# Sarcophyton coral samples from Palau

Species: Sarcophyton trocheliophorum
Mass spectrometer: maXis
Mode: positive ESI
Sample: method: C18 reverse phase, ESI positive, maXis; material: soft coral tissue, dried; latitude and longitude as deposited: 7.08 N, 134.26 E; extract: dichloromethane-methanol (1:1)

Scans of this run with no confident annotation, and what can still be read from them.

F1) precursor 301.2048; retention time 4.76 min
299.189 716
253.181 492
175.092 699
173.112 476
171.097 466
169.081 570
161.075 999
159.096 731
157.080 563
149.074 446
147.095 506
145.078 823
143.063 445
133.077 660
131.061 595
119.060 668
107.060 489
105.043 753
No confident formula. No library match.

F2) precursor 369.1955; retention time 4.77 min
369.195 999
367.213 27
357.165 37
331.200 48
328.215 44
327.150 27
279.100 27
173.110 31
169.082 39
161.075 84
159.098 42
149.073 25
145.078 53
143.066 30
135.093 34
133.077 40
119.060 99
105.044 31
Low-mass fragments fit 119.060 C7H7N2+, 105.044 C6H5N2+. No confident formula. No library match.

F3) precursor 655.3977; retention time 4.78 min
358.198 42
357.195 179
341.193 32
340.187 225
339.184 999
Composition C40H56NaO6+; not identified further. Much of the strong signal is not assigned to this ion.

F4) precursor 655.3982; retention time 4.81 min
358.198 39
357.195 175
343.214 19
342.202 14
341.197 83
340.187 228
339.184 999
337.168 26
Composition C40H56NaO6+; not identified further.

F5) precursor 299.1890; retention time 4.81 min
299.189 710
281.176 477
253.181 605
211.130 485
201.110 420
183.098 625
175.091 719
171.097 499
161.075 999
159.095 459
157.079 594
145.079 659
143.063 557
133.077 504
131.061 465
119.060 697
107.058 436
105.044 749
No confident formula. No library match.

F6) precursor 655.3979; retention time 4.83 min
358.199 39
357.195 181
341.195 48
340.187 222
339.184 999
Composition C40H56NaO6+; not identified further. Much of the strong signal is not assigned to this ion.

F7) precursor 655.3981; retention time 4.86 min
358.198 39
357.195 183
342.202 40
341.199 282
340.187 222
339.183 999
Composition C40H56NaO6+; not identified further.

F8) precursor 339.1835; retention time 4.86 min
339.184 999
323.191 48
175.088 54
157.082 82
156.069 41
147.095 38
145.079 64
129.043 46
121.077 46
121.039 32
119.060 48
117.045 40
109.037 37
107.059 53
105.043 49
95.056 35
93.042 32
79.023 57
Low-mass fragments fit 119.060 C7H7N2+, 117.045 C7H5N2+. No confident formula. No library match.
